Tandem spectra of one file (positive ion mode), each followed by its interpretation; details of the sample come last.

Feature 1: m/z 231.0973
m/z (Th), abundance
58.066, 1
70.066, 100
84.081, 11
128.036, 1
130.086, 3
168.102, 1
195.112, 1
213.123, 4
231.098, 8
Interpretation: [M+H]+ of C9H14N2O5; a weak lead is H-Pro-Asp-OH, O=C(O)CC(NC(=O)C1CCCN1)C(=O)O or something close to it. Confidence 0.61. Retention time: 8.8 min. Energy setting: 35.
Chance of each structure for C9H14N2O5 [M+H]+: H-Pro-Asp-OH, O=C(O)CC(NC(=O)C1CCCN1)C(=O)O, p=0.61; none of these, p=0.39
Peaks: 231.098: C9H15N2O5+ precursor; 84.081: C5H10N+; 70.066: C4H8N+

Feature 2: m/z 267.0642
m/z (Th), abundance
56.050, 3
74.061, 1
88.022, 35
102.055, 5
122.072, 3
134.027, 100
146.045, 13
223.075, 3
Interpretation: Ion formula probably C8H15N2O6S+. Class: Carboxylic acids and derivatives. Confidence 0.72. Retention time: 9.0 min. Energy setting: 35.
Peaks: 146.045: C5H8NO4+; 134.027: C4H8NO2S+; 102.055: C4H8NO2+; 88.022: C3H6NS+

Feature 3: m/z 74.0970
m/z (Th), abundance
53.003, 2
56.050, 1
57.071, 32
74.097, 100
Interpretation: The ion is C4H12N+. Class: Organonitrogen compounds. Confidence 1.00. Retention time: 8.9 min. Energy setting: 35.
Peaks: 74.097: C4H12N+ precursor; 57.071: C4H9+ (loss of NH3)

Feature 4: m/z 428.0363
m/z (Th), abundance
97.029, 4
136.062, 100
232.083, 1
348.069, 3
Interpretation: [M+H]+ of C10H15N5O10P2; probably Adenosine 5'-diphosphate, Nc1ncnc2c1ncn2C1OC(COP(=O)(O)OP(=O)(O)O)C(O)C1O or a near isomer. Class: Purine nucleotides. Confidence 0.87. Retention time: 8.5 min. Energy setting: 35.
Chance of each structure for C10H15N5O10P2 [M+H]+: Adenosine 5'-diphosphate, Nc1ncnc2c1ncn2C1OC(COP(=O)(O)OP(=O)(O)O)C(O)C1O, p=0.46; Adenosine 3',5'-diphosphate, Nc1ncnc2c1ncn2C1OC(COP(=O)(O)O)C(OP(=O)(O)O)C1O, p=0.05; none of these, p=0.49

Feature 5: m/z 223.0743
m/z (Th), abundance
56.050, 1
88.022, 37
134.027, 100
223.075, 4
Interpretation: [M+H]+ of C7H14N2O4S, probably Cystathionine, NC(CCSCC(N)C(=O)O)C(=O)O. Class: Carboxylic acids and derivatives. Confidence 0.89. Retention time: 8.9 min. Energy setting: 35.
Chance of each structure for C7H14N2O4S [M+H]+: Cystathionine, NC(CCSCC(N)C(=O)O)C(=O)O, p=0.89; none of these, p=0.11
Peaks: 223.075: C7H15N2O4S+ precursor; 134.027: C4H8NO2S+ (loss of C3H7NO2); 88.022: C3H6NS+

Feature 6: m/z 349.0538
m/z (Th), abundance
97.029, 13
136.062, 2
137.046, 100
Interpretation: Tentatively Inosine-5'-monophosphate, O=c1nc[nH]c2c1ncn2C1OC(COP(=O)(O)O)C(O)C1O (C10H13N4O8P, [M+H]+). Class: Purine nucleotides. Confidence 0.68. Retention time: 8.9 min. Energy setting: 35.
Chance of each structure for C10H13N4O8P [M+H]+: Inosine-5'-monophosphate, O=c1nc[nH]c2c1ncn2C1OC(COP(=O)(O)O)C(O)C1O, p=0.68; none of these, p=0.32
Peaks: 97.029: C5H5O2+

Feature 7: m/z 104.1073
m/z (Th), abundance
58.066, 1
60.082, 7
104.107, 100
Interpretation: [M]+ of C5H14NO, probably Choline, C[N+](C)(C)CCO. Class: Organonitrogen compounds. Confidence 0.78. Retention time: 9.0 min. Energy setting: 35.
Chance of each structure for C5H14NO [M]+: Choline, C[N+](C)(C)CCO, p=0.78; none of these, p=0.22
Peaks: 104.107: C5H14NO+ precursor; 60.082: C3H10N+ protonated trimethylamine; 58.066: C3H8N+ dimethyliminium

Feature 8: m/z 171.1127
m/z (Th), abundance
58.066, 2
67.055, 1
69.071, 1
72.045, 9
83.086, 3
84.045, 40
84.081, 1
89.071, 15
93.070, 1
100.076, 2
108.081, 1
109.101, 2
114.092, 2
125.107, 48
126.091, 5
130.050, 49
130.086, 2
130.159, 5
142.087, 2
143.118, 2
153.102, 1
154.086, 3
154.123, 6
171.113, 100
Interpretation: Ion C8H15N2O2+, likely [M+H]+ of C8H14N2O2; structure open. Class: Carboxylic acids and derivatives. Confidence 0.94. Retention time: 8.7 min. Energy setting: 35.
Peaks: 171.113: C8H15N2O2+ precursor; 154.086: C8H12NO2+ (loss of NH3); 143.118: C7H15N2O+ (loss of CO); 126.091: C7H12NO+ (loss of CH3NO); 125.107: C7H13N2+ (loss of CH2O2); 114.092: C6H12NO+ (loss of C2H3NO); 89.071: C3H9N2O+ (loss of C5H6O); 84.045: C4H6NO+ (loss of C4H9NO); 83.086: C6H11+ (loss of C2H4N2O2); 72.045: C3H6NO+ (loss of C5H9NO); 58.066: C3H8N+
